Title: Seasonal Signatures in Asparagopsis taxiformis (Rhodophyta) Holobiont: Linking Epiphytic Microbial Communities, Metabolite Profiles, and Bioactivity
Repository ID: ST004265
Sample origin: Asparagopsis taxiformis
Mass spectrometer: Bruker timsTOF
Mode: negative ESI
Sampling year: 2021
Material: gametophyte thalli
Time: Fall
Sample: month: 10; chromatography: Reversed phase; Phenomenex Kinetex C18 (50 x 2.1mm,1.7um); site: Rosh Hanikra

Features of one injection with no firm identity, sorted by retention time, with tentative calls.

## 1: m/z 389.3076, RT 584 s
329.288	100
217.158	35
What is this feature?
Tentative composition C25H41O3-. This scan alone may not settle the call.

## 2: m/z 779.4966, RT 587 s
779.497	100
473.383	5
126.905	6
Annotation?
Tentative composition C40H75O12S-. This scan alone may not settle the call.

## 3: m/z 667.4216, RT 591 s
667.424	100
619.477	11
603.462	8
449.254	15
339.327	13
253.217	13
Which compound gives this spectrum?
Tentative composition C40H59O8-. Confidence 0.52.
Fragment ions: m/z 253.217 C16H29O2- | m/z 339.327 C22H43O2- | m/z 449.254 C25H37O7- | m/z 667.424 precursor

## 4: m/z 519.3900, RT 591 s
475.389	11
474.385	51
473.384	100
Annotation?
Ion formula C28H55O8-; adduct and structure open. This scan alone may not settle the call. Confidence 0.91.
Fragment ions: m/z 473.384 C27H53O6- (loss of CH2O2)

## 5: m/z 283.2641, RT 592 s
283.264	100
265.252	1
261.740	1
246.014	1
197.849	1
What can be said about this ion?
Ion formula C18H35O2-; adduct and structure open. May be an in-source fragment.

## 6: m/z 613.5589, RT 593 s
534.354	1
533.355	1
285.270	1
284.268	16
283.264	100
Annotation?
Tentative formulas, best first: C41H73O3- 0.31.

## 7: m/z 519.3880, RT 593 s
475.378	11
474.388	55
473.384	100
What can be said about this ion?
Ion formula C28H55O8-; adduct and structure open. This scan alone may not settle the call. Confidence 0.91.
Fragment ions: m/z 473.384 C27H53O6- (loss of CH2O2)

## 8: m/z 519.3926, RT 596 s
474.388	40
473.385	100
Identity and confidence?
Tentative composition C28H55O8-. Confidence 0.72.
Fragment ions: m/z 473.385 C27H53O6- (loss of CH2O2)

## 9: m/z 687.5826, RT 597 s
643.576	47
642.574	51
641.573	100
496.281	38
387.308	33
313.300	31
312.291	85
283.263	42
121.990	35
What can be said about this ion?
Likely inorganic or metal-containing ion. This scan alone may not settle the call. Confidence 0.78.

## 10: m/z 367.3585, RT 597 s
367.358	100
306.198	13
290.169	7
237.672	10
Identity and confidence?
Tentative composition C24H47O2-.

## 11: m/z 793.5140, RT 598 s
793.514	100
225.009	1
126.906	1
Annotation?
Tentative composition C41H77O12S-. This scan alone may not settle the call.

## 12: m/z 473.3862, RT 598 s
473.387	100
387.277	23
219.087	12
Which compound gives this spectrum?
Tentative composition C27H53O6-. Another ion of the same compound would help confirm this. Confidence 0.53.
Fragment ions: m/z 219.087 C9H15O6- | m/z 387.277 C21H39O6- (loss of C6H14) | m/z 473.387 precursor

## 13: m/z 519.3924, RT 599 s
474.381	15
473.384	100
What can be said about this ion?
Tentative composition C28H55O8-. Confidence 0.66.
Fragment ions: m/z 473.384 C27H53O6- (loss of CH2O2)

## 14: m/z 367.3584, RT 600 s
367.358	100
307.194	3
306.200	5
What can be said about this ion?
Ion formula C24H47O2-; adduct and structure open. This scan alone may not settle the call.

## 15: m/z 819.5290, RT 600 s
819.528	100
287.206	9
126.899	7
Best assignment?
Likely formula C43H80O12S ([M-H]-, ion C43H79O12S-). This scan alone may not settle the call. Confidence 0.76.
Fragment ions: m/z 287.206 C16H31O2S- | m/z 819.528 precursor
Possible structures for C43H80O12S [M-H]- (probability): 0.20 CCCCCCC=CCC=CCCCCCCCCOCC(COC1OC(CO)C(O)C(OS(=O)(=O)O)C1O)OC(=O)CCCCCCCCCCCCCC | 0.06 CCCC=CCC=CCCCCCCCCOCC(COC1OC(CO)C(O)C(OS(=O)(=O)O)C1O)OC(=O)CCCCCCCCCCCCCCCCC | 0.03 CCCCCC=CCC=CCCCCCCCCCCCCOCC(COC1OC(CO)C(O)C(OS(=O)(=O)O)C1O)OC(=O)CCCCCCCCCCC | 0.03 CCCCCC=CCC=CCCCCCCCCCCOCC(COC1OC(CO)C(O)C(OS(=O)(=O)O)C1O)OC(=O)CCCCCCCCCCCCC | 0.68 not listed

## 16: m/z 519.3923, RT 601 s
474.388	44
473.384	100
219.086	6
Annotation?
Tentative composition C28H55O8-. Confidence 0.65.
Fragment ions: m/z 473.384 C27H53O6- (loss of CH2O2)

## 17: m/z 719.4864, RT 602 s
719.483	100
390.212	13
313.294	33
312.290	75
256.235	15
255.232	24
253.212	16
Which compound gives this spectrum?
Ion formula C38H72O10P-; adduct and structure open. This scan alone may not settle the call.

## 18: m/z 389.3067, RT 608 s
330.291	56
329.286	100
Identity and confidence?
Ion formula C25H41O3-; adduct and structure open. This scan alone may not settle the call. Confidence 0.96.
Fragment ions: m/z 329.286 C23H37O- (loss of C2H4O2)
Possible structures for C23H38O [M+CH3COO]- (probability): 0.16 3-heptadec-7-enylphenol, CCCCCCCCCC=CCCCCCCc1cccc(O)c1 | 0.84 not listed

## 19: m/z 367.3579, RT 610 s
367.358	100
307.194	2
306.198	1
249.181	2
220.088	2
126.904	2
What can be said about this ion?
Tentative composition C24H47O2-.
